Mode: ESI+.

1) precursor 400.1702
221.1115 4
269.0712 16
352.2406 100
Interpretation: Composition C21H26N3O3S+; not identified further. A better scan would help confirm this. Much of the strong signal is not assigned to this ion. tR 2.9 min.

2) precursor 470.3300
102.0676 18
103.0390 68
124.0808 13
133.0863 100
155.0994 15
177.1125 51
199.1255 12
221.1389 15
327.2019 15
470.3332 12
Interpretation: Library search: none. No formula scored well. Small ions: 133.0863 C6H13O3+, 103.0390 C4H7O3+. Often a marker: 133.0863 (polyethylene glycol unit); isomers are possible. tR 5.1 min.

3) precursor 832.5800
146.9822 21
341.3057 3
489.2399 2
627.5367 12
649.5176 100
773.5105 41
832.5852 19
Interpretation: Tentatively the lipid PC 38:4 (C46H84NO8P, [M+Na]+). Estimated probability 0.50. tR 20.7 min.
Peak formulas, by exact mass: 832.5852 = C46H84NNaO8P+ (precursor) | 773.5105 = C43H75NaO8P+ | 627.5367 = C41H71O4+ | 146.9822 = C2H5NaO4P+

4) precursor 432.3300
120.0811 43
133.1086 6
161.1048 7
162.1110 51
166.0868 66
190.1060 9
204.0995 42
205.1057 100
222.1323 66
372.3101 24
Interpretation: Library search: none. No formula scored well. Losses from the precursor: C2H4O2 to 372.3101. Small ions: 120.0811 C8H10N+. Often a marker: 120.0811 (phenylalanine immonium); isomers are possible. tR 8.4 min.

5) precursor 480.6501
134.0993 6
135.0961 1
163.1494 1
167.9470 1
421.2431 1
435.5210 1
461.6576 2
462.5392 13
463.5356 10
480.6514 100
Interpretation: Likely inorganic or metal-containing ion. Estimated probability 0.65. tR 10.7 min.

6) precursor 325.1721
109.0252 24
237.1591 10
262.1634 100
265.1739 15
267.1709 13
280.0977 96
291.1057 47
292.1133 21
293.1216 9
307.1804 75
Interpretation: Composition C20H22FN2O+; not identified further. A better scan would help confirm this. tR 3.1 min.

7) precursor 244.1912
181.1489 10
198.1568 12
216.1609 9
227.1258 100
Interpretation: Composition C13H26NO3+; not identified further. A better scan would help confirm this. Much of the strong signal is not assigned to this ion. tR 10.3 min.

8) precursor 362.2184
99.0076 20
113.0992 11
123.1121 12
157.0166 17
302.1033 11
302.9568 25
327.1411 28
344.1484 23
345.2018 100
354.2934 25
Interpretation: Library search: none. No formula scored well. Small ions: 99.0076 C4H3O3+. tR 2.0 min.

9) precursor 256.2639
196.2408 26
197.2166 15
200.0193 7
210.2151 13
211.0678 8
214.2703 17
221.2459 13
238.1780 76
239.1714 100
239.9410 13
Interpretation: Ion formula probably C16H34NO+. tR 8.9 min.

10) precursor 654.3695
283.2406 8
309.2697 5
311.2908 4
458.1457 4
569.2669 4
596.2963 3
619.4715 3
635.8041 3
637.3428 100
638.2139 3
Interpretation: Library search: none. Tentative formulas, best first: C39H54NNaO4P+ 0.97. Top candidate: [M+Na]+ of C39H54NO4P. Losses from the precursor: NH3 to 637.3428. tR 9.3 min.

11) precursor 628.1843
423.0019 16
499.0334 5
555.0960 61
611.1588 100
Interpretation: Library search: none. Tentative formulas, best first: C22H34N3O18+ 0.59; C25H35NNaO16+ 0.26; C20H39NO19P+ 0.09. Under C22H34N3O18+: assigned ions: 611.1588 C22H31N2O18+, 555.0960 C18H23N2O18+, 499.0334 C14H15N2O18+, 423.0019 C8H11N2O18+. Losses from the precursor: NH3 to 611.1588. tR 4.1 min.

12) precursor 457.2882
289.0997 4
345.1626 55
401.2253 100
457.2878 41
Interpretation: Likely formula C28H41O3P ([M+H]+, ion C28H42O3P+). Estimated probability 0.71. tR 12.3 min.
Peak formulas, by exact mass: 457.2878 = C28H42O3P+ (precursor) | 401.2253 = C24H34O3P+ | 345.1626 = C20H26O3P+
Ranked candidates for C28H41O3P [M+H]+: CC(C)(C)c1cc(C(C)(C)C)c2op(O)oc3c(C(C)(C)C)cc(C(C)(C)C)cc3c2c1, p=0.27 | none of these, p=0.73

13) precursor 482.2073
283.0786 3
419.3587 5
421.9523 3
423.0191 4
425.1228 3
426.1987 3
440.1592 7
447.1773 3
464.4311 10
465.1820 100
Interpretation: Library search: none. Tentative formulas, best first: C26H32ClF3NO2+ 0.24; C25H32F3NO3P+ 0.15. Losses from the precursor: NH3 to 465.1820. tR 4.1 min.

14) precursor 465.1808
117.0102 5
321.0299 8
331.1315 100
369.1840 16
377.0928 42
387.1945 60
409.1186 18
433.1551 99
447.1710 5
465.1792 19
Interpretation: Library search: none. Tentative formulas, best first: C20H35O8P2+ 0.59. Top candidate: [M+H]+ of C20H34O8P2. Under C20H35O8P2+: peaks explained: 447.1710 C20H33O7P2+, 433.1551 C19H31O7P2+, 409.1186 C16H27O8P2+, 377.0928 C15H23O7P2+, 369.1840 C19H30O5P+, 321.0299 C11H15O7P2+. Losses from the precursor: CH4O to 433.1551, C4H8 to 409.1186. tR 3.6 min.

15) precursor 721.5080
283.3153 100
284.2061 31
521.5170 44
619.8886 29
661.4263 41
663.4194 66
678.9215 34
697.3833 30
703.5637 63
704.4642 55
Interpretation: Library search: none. No formula scored well. tR 20.9 min.

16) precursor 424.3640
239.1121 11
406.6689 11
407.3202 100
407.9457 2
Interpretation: Composition C22H50NO6+; not identified further. A better scan would help confirm this. tR 7.2 min.

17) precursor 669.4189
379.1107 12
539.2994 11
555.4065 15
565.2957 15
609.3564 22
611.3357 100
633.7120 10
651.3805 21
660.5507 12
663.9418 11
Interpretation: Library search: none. No formula scored well. tR 16.5 min.

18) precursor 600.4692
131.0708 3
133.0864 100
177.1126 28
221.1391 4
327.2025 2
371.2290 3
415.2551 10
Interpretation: Likely Polidocanol, CCCCCCCCCCCCOCCOCCOCCOCCOCCOCCOCCOCCOCCO or a close isomer (C30H62O10, [M+NH4]+). Class: Organooxygen compounds. Estimated probability 0.89. tR 6.8 min.
Peak formulas, by exact mass: 415.2551 = C18H39O10+ | 221.1391 = C10H21O5+ | 177.1126 = C8H17O4+ | 133.0864 = C6H13O3+
Ranked candidates for C30H62O10 [M+NH4]+: Polidocanol, CCCCCCCCCCCCOCCOCCOCCOCCOCCOCCOCCOCCOCCO, p=0.89 | none of these, p=0.11

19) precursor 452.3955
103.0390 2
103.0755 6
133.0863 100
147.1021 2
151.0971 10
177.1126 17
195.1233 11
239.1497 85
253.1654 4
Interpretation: [M+NH4]+ of C24H50O6; a weak lead is CCCCCCCCCCCCCCOCCOCCOCCOCCOCCO or something close to it. Class: Organooxygen compounds. Estimated probability 0.56. tR 8.6 min.
Peak formulas, by exact mass: 239.1497 = C10H23O6+ | 195.1233 = C8H19O5+ | 151.0971 = C6H15O4+ | 103.0755 = C5H11O2+
Ranked candidates for C24H50O6 [M+NH4]+: CCCCCCCCCCCCCCOCCOCCOCCOCCOCCO, p=0.56 | none of these, p=0.44

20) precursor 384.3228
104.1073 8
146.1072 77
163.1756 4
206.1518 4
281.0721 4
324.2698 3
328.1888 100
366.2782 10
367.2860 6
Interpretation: Composition C21H42N3O3+; not identified further. A better scan would help confirm this. tR 10.0 min.

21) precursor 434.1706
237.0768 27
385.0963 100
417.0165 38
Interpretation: Ion formula probably C22H26F2N3O2S+. A better scan would help confirm this. Much of the strong signal is not assigned to this ion. tR 10.0 min.

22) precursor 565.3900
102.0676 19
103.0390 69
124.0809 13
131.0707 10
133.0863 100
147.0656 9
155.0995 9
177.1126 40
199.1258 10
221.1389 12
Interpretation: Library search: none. No formula scored well. Small ions: 133.0863 C6H13O3+, 131.0707 C6H11O3+, 103.0390 C4H7O3+. Often a marker: 133.0863 (polyethylene glycol unit); isomers are possible. tR 5.6 min.

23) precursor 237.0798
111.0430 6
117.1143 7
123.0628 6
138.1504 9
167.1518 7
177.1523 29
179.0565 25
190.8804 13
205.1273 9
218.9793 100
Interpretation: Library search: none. No formula scored well. tR 10.1 min.

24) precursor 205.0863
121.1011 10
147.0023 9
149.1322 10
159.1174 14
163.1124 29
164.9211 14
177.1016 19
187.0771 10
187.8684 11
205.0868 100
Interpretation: Ion formula probably C12H13O3+. A better scan would help confirm this. tR 13.6 min.

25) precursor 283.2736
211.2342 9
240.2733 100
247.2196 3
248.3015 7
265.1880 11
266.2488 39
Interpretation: Ion formula probably C17H35N2O+. A better scan would help confirm this. Much of the strong signal is not assigned to this ion. tR 9.8 min.

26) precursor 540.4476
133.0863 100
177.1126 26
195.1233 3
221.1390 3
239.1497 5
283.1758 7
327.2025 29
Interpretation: [M+NH4]+ of C28H58O8; a weak lead is CCCCCCCCCCCCCCOCCOCCOCCOCCOCCOCCOCCO or something close to it. Class: Organooxygen compounds. Estimated probability 0.51. tR 8.3 min.
Peak formulas, by exact mass: 327.2025 = C14H31O8+ | 283.1758 = C12H27O7+ | 239.1497 = C10H23O6+
Ranked candidates for C28H58O8 [M+NH4]+: CCCCCCCCCCCCCCOCCOCCOCCOCCOCCOCCOCCO, p=0.51 | CCCCCCCCCCCCC(C)OCCOCCOCCOCCOCCOCCOCCO (in silico), p=0.03 | none of these, p=0.46

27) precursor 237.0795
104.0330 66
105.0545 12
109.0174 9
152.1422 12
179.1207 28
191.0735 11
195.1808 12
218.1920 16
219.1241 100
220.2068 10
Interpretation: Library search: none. No formula scored well. Losses from the precursor: CH2O2 to 191.0735. Small ions: 105.0545 C4H9O3+. tR 16.6 min.

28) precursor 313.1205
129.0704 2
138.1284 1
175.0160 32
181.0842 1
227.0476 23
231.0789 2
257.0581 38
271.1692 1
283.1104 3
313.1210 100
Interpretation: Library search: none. Tentative formulas, best first: C15H22O5P+ 0.65; C20H18NaO2+ 0.12. Top candidate: [M+H]+ of C15H21O5P. Under C15H22O5P+: assigned ions: 283.1104 C14H20O4P+, 257.0581 C11H14O5P+, 231.0789 C10H16O4P+, 227.0476 C10H12O4P+, 175.0160 C6H8O4P+, 129.0704 C10H9+. Losses from the precursor: C4H8 to 257.0581. tR 4.8 min.

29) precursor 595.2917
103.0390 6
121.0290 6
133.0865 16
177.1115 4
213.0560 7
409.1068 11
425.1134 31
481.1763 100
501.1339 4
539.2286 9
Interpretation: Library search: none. No formula scored well. Small ions: 133.0865 C6H13O3+, 103.0390 C4H7O3+. Often a marker: 133.0865 (polyethylene glycol unit); isomers are possible. tR 5.2 min.

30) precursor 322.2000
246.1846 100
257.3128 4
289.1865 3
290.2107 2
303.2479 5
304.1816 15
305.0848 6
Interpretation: Ion formula probably C18H28NO4+. A better scan would help confirm this. Estimated probability 0.80. tR 3.3 min.
Peak formulas, by exact mass: 246.1846 = C16H24NO+

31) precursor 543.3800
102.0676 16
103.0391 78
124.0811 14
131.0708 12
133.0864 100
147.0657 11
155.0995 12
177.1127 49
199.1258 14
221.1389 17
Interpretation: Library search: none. No formula scored well. Small ions: 133.0864 C6H13O3+, 131.0708 C6H11O3+, 103.0391 C4H7O3+. Often a marker: 133.0864 (polyethylene glycol unit); isomers are possible. tR 5.5 min.

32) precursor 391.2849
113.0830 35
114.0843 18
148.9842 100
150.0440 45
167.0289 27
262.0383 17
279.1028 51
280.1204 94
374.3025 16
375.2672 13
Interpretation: Ion formula probably C24H39O4+. Much of the strong signal is not assigned to this ion. tR 19.9 min.

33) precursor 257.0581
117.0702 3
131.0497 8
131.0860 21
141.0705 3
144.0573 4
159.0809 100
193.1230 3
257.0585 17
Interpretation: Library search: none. Tentative formulas, best first: C11H14O5P+ 0.53; C12H14ClO4+ 0.17. Top candidate: [M+H]+ of C11H13O5P. Under C11H14O5P+: main product ions: 159.0809 C11H11O+, 131.0860 C10H11+, 131.0497 C9H7O+. Losses from the precursor: H3PO4 to 159.0809. tR 3.0 min.

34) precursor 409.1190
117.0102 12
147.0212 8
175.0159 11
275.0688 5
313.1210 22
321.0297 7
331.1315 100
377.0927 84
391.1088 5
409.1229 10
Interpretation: Likely metal adduct ion. Estimated probability 0.80. tR 3.7 min.

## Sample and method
Mass spectrometer: LTQ Velos ETD
This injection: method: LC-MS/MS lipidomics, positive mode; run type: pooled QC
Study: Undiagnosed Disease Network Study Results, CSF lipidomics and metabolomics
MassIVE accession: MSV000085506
